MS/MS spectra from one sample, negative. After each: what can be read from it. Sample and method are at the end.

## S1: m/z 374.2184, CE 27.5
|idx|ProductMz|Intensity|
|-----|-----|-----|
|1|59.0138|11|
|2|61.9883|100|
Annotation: Tentative composition C18H32NO7-. (p = 0.74).
Annotated peaks: m/z 59.0138 C2H3O2-

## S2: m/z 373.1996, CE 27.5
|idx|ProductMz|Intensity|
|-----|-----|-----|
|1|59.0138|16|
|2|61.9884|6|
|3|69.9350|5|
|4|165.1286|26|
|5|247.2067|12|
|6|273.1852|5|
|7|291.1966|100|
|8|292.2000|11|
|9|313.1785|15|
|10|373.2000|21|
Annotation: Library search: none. No confident formula. Precursor loses C2H4O2 to 313.1785. By mass alone: 165.1286 C11H17O-, 59.0138 C2H3O2-.

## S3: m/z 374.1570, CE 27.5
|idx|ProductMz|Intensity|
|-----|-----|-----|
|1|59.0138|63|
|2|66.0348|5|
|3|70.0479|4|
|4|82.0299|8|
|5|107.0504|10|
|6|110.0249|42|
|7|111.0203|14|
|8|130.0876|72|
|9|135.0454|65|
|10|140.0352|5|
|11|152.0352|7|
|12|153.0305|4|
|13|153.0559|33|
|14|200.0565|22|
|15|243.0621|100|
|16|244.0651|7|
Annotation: Tentative composition C15H24N3O8-. (p = 0.51).
Annotated peaks: m/z 59.0138 C2H3O2-; m/z 66.0348 C4H4N-; m/z 82.0299 C4H4NO-; m/z 107.0504 C7H7O-; m/z 110.0249 C5H4NO2-; m/z 111.0203 C4H3N2O2-; m/z 130.0876 C6H12NO2-; m/z 135.0454 C8H7O2-; m/z 140.0352 C6H6NO3-; m/z 152.0352 C7H6NO3-; m/z 153.0305 C6H5N2O3-; m/z 153.0559 C8H9O3-; m/z 200.0565 C8H10NO5- loss of C7H14N2O3; m/z 243.0621 C9H11N2O6- loss of C6H13NO2

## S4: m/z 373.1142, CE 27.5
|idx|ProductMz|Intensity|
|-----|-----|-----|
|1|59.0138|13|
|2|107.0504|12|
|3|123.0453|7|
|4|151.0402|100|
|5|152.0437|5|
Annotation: Likely formula C14H18O8 ([M+CH3COO]-, ion C16H21O10-). (p = 0.75).
Chance of each structure for C14H18O8 [M+CH3COO]-: COC(=O)c1ccccc1OC1OC(CO)C(O)C(O)C1O, p=0.53; not listed, p=0.47
Annotated peaks: m/z 59.0138 C2H3O2-; m/z 107.0504 C7H7O-; m/z 123.0453 C7H7O2-; m/z 151.0402 C8H7O3-

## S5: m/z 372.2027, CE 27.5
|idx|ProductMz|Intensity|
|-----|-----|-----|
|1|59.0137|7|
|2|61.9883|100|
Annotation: Tentative composition C18H30NO7-. (p = 0.76).
Annotated peaks: m/z 59.0137 C2H3O2-

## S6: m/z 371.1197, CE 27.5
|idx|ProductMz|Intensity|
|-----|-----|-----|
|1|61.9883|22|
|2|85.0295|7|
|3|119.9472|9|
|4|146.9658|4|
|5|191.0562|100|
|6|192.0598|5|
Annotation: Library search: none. Candidate ion formulas, none certain: C14H19N4O8- 0.10. Precursor loses C6H12O6 to 191.0562. By mass alone: 85.0295 C4H5O2-.

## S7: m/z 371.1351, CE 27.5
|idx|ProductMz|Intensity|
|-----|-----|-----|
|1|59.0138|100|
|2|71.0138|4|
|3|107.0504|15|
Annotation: Tentative composition C17H23O9-. (p = 0.71).
Annotated peaks: m/z 59.0138 C2H3O2-; m/z 71.0138 C3H3O2-; m/z 107.0504 C7H7O-

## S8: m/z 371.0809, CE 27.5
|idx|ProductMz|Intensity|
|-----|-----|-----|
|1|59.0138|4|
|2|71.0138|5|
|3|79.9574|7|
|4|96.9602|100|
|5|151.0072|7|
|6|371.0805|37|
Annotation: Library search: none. Candidate ion formulas, none certain: C16H19O8S- 0.65. Top candidate: [M-H]- of C16H20O8S. Under C16H19O8S-: peaks explained: 151.0072 C4H7O4S-, 96.9602 HO4S-, 71.0138 C3H3O2-, 59.0138 C2H3O2-.

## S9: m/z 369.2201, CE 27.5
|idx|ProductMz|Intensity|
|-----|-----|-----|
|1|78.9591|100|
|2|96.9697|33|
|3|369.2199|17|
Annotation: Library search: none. Candidate ion formulas, none certain: C20H34O4P- 0.16.

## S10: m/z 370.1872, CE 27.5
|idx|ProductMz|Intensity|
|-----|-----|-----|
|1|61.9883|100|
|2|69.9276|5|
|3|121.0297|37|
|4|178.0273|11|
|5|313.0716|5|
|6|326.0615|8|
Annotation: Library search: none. Candidate ion formulas, none certain: C18H28NO7- 0.75.

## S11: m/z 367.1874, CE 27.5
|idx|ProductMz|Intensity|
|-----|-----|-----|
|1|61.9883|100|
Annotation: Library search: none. Candidate ion formulas, none certain: C18H27N2O6- 0.85.

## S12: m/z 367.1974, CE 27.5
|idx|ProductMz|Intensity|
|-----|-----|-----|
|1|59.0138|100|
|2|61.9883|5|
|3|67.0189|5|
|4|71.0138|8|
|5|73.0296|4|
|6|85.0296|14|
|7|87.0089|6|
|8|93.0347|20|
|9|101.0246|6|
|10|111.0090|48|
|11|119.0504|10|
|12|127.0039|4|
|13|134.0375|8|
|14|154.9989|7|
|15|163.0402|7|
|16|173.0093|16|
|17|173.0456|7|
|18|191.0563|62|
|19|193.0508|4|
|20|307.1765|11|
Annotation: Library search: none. No confident formula. Precursor loses C2H4O2 to 307.1765. By mass alone: 111.0090 C5H3O3-, 101.0246 C4H5O3-, 93.0347 C6H5O-, 87.0089 C3H3O3-, 85.0296 C4H5O2-, 71.0138 C3H3O2-, 59.0138 C2H3O2-.

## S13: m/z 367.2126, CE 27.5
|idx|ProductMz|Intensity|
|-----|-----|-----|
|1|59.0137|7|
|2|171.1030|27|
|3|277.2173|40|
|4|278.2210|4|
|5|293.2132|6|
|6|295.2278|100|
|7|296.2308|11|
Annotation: Tentative composition C20H31O6-. (p = 0.85).
Annotated peaks: m/z 59.0137 C2H3O2-; m/z 171.1030 C9H15O3- loss of C11H16O3; m/z 277.2173 C18H29O2- loss of C2H2O4; m/z 293.2132 C18H29O3- loss of C2H2O3; m/z 295.2278 C18H31O3- loss of C2O3

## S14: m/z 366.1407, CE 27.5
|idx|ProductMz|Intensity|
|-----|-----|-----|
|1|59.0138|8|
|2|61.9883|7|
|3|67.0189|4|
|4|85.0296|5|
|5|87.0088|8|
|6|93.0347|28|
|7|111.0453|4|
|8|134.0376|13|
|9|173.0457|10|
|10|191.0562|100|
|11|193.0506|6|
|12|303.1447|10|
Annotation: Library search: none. No confident formula. By mass alone: 93.0347 C6H5O-, 87.0088 C3H3O3-, 85.0296 C4H5O2-, 59.0138 C2H3O2-.

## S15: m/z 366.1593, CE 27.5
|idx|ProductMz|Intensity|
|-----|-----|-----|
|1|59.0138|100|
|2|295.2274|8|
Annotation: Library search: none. Candidate ion formulas, none certain: C15H28NO7S- 0.11. By mass alone: 59.0138 C2H3O2-.

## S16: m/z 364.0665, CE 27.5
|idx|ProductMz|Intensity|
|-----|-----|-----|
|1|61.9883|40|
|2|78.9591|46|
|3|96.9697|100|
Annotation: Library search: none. No confident formula.

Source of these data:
Organism listed for the study: Coriandrum sativum
Mass spectrometer: Q Exactive
Data set: Reference metabolome of Coriandrum sativum, several tissues, redundant spectra removed
